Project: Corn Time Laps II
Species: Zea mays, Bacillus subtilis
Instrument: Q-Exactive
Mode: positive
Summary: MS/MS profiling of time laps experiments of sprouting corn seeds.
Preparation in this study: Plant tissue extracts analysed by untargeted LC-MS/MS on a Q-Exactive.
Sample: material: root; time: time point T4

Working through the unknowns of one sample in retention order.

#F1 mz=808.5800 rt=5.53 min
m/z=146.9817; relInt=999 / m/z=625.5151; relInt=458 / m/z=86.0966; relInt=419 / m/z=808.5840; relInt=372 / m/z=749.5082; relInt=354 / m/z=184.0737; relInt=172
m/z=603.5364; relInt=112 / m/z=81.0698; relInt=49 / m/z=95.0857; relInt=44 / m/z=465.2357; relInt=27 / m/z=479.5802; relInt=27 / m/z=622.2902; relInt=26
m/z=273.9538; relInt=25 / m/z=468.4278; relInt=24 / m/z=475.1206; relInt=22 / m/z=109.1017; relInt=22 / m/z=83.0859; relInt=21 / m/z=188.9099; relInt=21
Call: Ion C44H84NNaO8P+, likely [M+Na]+ of C44H84NO8P; structure open. Class: Glycerophospholipids. Confidence 0.72.
Peak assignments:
808.5840 = C44H84NNaO8P+ precursor
749.5082 = C41H75NaO8P+
603.5364 = C39H71O4+
146.9817 = C2H5NaO4P+
95.0857 = C7H11+
86.0966 = C5H12N+
81.0698 = C6H9+

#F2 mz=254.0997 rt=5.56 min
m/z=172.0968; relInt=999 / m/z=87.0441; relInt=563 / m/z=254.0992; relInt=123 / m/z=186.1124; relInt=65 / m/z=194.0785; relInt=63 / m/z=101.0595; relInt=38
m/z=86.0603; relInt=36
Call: Tentatively 2-[acetyl(2-acetyloxyethyl)amino]ethyl acetate, CC(=O)OCCN(CCOC(C)=O)C(C)=O (C10H17NO5, [M+Na]+). Confidence 0.65.
Peak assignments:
254.0992 = C10H17NNaO5+ precursor
194.0785 = C8H13NNaO3+
186.1124 = C9H16NO3+
172.0968 = C8H14NO3+
87.0441 = C4H7O2+
Structure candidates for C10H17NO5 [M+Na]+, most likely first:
65% 2-[acetyl(2-acetyloxyethyl)amino]ethyl acetate, CC(=O)OCCN(CCOC(C)=O)C(C)=O
35% none of these

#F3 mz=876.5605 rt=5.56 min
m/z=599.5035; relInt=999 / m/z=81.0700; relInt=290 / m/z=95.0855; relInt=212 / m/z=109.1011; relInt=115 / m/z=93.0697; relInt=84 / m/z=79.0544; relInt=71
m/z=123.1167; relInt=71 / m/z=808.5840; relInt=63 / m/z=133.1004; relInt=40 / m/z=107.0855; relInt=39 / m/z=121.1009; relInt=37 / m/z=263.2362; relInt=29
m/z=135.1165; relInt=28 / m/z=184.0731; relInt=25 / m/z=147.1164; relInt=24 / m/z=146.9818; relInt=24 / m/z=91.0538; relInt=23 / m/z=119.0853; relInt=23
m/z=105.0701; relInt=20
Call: A weak lead: PI 36:4, C45H79O13P, [M+NH4]+. Confidence 0.57.
Peak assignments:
599.5035 = C39H67O4+
123.1167 = C9H15+
109.1011 = C8H13+
95.0855 = C7H11+
93.0697 = C7H9+
81.0700 = C6H9+
79.0544 = C6H7+

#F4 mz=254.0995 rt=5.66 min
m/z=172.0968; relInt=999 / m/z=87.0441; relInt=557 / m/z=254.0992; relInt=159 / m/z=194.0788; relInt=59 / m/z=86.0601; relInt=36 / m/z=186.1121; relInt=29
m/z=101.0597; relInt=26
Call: Tentatively 2-[acetyl(2-acetyloxyethyl)amino]ethyl acetate, CC(=O)OCCN(CCOC(C)=O)C(C)=O (C10H17NO5, [M+Na]+). Confidence 0.65.
Peak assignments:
254.0992 = C10H17NNaO5+ precursor
194.0788 = C8H13NNaO3+
172.0968 = C8H14NO3+
87.0441 = C4H7O2+
Structure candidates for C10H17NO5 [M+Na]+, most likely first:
65% 2-[acetyl(2-acetyloxyethyl)amino]ethyl acetate, CC(=O)OCCN(CCOC(C)=O)C(C)=O
35% none of these

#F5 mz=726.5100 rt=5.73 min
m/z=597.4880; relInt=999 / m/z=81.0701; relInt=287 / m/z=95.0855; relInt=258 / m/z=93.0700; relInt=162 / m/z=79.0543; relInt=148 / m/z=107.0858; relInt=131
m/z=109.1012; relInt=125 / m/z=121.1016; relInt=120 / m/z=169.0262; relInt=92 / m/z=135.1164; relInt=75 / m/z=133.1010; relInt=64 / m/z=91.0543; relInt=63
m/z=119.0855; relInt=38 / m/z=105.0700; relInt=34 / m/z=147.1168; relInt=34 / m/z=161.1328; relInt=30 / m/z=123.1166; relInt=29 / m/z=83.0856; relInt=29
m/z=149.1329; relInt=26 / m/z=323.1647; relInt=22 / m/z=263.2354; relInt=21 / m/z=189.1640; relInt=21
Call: Tentatively CCC=CCC=CCC=CCCCCCCCC(=O)OC(COC(=O)CCCCCCCC=CCC=CCCCCC)COP(=O)(O)OC or a related isomer (C40H69O8P, [M+NH4]+). Confidence 0.66.
Peak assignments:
169.0262 = C4H10O5P+
135.1164 = C10H15+
133.1010 = C10H13+
121.1016 = C9H13+
109.1012 = C8H13+
107.0858 = C8H11+
95.0855 = C7H11+
93.0700 = C7H9+
91.0543 = C7H7+
81.0701 = C6H9+
79.0543 = C6H7+
Structure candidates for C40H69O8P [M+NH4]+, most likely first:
66% CCC=CCC=CCC=CCCCCCCCC(=O)OC(COC(=O)CCCCCCCC=CCC=CCCCCC)COP(=O)(O)OC
4% CCC=CCC=CCC=CCCCCCCCCCC(=O)OC(COC(=O)CCCCCCCC=CCC=CCCC)COP(=O)(O)OC
30% none of these

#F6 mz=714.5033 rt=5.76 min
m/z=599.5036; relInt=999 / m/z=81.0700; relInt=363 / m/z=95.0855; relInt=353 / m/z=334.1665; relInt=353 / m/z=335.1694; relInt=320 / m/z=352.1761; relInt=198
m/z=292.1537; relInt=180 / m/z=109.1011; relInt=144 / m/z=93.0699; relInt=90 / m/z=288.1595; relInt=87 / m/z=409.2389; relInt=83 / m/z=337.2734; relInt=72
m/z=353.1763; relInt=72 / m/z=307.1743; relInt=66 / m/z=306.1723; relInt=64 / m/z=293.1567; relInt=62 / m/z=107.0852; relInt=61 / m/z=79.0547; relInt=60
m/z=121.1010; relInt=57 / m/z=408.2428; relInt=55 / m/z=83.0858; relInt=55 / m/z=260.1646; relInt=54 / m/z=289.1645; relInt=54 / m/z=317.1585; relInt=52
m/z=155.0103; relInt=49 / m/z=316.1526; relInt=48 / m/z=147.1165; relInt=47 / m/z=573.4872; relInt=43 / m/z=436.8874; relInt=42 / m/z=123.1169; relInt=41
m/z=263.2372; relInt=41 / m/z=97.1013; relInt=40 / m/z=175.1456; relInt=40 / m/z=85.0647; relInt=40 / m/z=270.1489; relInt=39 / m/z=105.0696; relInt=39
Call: Ion formula probably C39H73NO8P+. Class: Glycerophospholipids. A better scan would help confirm this. Confidence 0.83.
Peak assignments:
573.4872 = C37H65O4+
353.1763 = C22H25O4+
337.2734 = C21H37O3+
334.1665 = C18H24NO5+
292.1537 = C16H22NO4+
288.1595 = C17H22NO3+
263.2372 = C18H31O+
260.1646 = C16H22NO2+
155.0103 = C3H8O5P+
147.1165 = C11H15+
123.1169 = C9H15+
121.1010 = C9H13+
109.1011 = C8H13+
107.0852 = C8H11+
95.0855 = C7H11+
93.0699 = C7H9+
83.0858 = C6H11+
81.0700 = C6H9+
79.0547 = C6H7+

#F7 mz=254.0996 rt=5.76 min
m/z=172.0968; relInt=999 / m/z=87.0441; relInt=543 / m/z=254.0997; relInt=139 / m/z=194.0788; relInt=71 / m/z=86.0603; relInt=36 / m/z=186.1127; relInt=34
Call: Tentatively 2-[acetyl(2-acetyloxyethyl)amino]ethyl acetate, CC(=O)OCCN(CCOC(C)=O)C(C)=O (C10H17NO5, [M+Na]+). Class: Carboxylic acids and derivatives. Confidence 0.65.
Peak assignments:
254.0997 = C10H17NNaO5+ precursor
194.0788 = C8H13NNaO3+
172.0968 = C8H14NO3+
87.0441 = C4H7O2+
Structure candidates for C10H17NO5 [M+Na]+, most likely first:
65% 2-[acetyl(2-acetyloxyethyl)amino]ethyl acetate, CC(=O)OCCN(CCOC(C)=O)C(C)=O
35% none of these

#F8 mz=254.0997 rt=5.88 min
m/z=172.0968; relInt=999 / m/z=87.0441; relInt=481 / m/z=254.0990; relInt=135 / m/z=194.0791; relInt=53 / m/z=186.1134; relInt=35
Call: Tentatively 2-[acetyl(2-acetyloxyethyl)amino]ethyl acetate, CC(=O)OCCN(CCOC(C)=O)C(C)=O (C10H17NO5, [M+Na]+). Confidence 0.65.
Peak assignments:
254.0990 = C10H17NNaO5+ precursor
194.0791 = C8H13NNaO3+
172.0968 = C8H14NO3+
87.0441 = C4H7O2+
Structure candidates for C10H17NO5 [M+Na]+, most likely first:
65% 2-[acetyl(2-acetyloxyethyl)amino]ethyl acetate, CC(=O)OCCN(CCOC(C)=O)C(C)=O
35% none of these

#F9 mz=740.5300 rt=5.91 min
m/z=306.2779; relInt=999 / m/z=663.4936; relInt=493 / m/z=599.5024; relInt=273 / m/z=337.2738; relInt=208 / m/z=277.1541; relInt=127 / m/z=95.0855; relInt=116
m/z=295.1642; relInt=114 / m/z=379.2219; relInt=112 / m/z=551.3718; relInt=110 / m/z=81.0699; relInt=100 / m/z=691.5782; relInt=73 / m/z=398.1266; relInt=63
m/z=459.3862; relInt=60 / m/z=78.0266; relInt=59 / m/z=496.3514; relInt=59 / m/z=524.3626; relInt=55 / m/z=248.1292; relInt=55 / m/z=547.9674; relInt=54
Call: Fragments with one fitting formula: 95.0855 C7H11+, 81.0699 C6H9+. Formula: undetermined. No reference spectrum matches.

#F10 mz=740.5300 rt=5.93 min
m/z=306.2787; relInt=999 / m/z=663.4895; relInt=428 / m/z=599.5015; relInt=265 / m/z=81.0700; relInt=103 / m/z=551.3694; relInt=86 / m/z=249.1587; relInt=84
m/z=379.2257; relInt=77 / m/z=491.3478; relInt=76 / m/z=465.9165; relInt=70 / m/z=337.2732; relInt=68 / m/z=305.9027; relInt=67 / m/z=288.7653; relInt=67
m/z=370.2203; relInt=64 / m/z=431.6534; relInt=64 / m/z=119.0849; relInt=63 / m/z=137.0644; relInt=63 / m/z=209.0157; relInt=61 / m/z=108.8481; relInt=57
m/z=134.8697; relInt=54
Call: Fragments with one fitting formula: 119.0849 C9H11+, 81.0700 C6H9+. Candidate ion formulas, none certain: C41H74NO10+ 0.49. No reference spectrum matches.

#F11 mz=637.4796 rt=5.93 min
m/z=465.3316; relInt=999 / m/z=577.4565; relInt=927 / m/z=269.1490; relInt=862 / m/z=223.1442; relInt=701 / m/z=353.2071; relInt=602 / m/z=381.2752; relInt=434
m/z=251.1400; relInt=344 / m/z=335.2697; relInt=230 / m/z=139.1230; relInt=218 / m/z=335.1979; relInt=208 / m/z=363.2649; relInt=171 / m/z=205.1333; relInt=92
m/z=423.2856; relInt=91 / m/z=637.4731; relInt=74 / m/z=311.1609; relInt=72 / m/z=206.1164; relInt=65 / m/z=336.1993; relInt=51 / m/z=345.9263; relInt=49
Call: Ion C36H65N2O7+, likely [M+H]+ of C36H64N2O7; structure open. Another ion of the same compound would help confirm this. Confidence 0.72.
Peak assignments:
637.4731 = C36H65N2O7+ precursor
577.4565 = C34H61N2O5+
465.3316 = C26H45N2O5+
423.2856 = C23H39N2O5+
381.2752 = C21H37N2O4+
363.2649 = C21H35N2O3+
353.2071 = C18H29N2O5+
335.2697 = C20H35N2O2+
335.1979 = C18H27N2O4+
311.1609 = C15H23N2O5+
269.1490 = C13H21N2O4+
251.1400 = C13H19N2O3+
223.1442 = C12H19N2O2+
206.1164 = C12H16NO2+
205.1333 = C12H17N2O+
139.1230 = C8H15N2+

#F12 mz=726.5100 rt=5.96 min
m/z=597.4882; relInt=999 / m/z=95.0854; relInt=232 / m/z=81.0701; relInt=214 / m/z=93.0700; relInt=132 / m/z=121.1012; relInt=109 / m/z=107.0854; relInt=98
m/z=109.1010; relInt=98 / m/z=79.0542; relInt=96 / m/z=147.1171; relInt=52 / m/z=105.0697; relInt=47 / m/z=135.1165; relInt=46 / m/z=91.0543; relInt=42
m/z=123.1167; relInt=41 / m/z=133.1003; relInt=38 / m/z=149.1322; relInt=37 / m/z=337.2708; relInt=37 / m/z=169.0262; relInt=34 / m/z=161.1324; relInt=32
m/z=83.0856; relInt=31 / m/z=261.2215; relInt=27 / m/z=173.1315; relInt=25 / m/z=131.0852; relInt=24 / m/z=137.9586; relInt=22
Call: Tentatively CCC=CCC=CCC=CCCCCCCCC(=O)OC(COC(=O)CCCCCCCC=CCC=CCCCCC)COP(=O)(O)OC or a related isomer (C40H69O8P, [M+NH4]+). Confidence 0.66.
Peak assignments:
147.1171 = C11H15+
135.1165 = C10H15+
123.1167 = C9H15+
121.1012 = C9H13+
109.1010 = C8H13+
107.0854 = C8H11+
105.0697 = C8H9+
95.0854 = C7H11+
93.0700 = C7H9+
91.0543 = C7H7+
81.0701 = C6H9+
79.0542 = C6H7+
Structure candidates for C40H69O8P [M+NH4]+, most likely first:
66% CCC=CCC=CCC=CCCCCCCCC(=O)OC(COC(=O)CCCCCCCC=CCC=CCCCCC)COP(=O)(O)OC
4% CCC=CCC=CCC=CCCCCCCCCCC(=O)OC(COC(=O)CCCCCCCC=CCC=CCCC)COP(=O)(O)OC
30% none of these

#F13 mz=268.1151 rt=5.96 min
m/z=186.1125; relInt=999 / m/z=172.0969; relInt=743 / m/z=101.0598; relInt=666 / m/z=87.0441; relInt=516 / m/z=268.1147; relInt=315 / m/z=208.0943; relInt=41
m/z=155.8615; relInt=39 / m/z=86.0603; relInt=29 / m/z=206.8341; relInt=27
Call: Ion C11H19NNaO5+, likely [M+Na]+ of C11H19NO5; structure open. Another ion of the same compound would help confirm this. Confidence 0.80.
Peak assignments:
268.1147 = C11H19NNaO5+ precursor
208.0943 = C9H15NNaO3+
186.1125 = C9H16NO3+
172.0969 = C8H14NO3+
101.0598 = C5H9O2+
87.0441 = C4H7O2+

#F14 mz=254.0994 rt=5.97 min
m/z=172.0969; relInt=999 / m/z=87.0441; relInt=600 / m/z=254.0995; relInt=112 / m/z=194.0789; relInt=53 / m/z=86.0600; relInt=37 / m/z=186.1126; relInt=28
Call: Tentatively 2-[acetyl(2-acetyloxyethyl)amino]ethyl acetate, CC(=O)OCCN(CCOC(C)=O)C(C)=O (C10H17NO5, [M+Na]+). Confidence 0.65.
Peak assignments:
254.0995 = C10H17NNaO5+ precursor
194.0789 = C8H13NNaO3+
172.0969 = C8H14NO3+
87.0441 = C4H7O2+
Structure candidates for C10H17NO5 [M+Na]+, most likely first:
65% 2-[acetyl(2-acetyloxyethyl)amino]ethyl acetate, CC(=O)OCCN(CCOC(C)=O)C(C)=O
35% none of these

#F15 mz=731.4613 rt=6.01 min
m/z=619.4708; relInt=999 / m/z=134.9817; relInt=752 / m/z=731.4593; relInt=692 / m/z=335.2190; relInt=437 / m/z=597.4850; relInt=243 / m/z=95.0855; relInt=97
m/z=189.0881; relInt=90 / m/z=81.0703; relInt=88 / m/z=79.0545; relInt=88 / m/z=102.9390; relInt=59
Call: Fragments with one fitting formula: 95.0855 C7H11+, 81.0703 C6H9+, 79.0545 C6H7+. Candidate ion formulas, none certain: C40H69NaO8P+ 0.19. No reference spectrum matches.
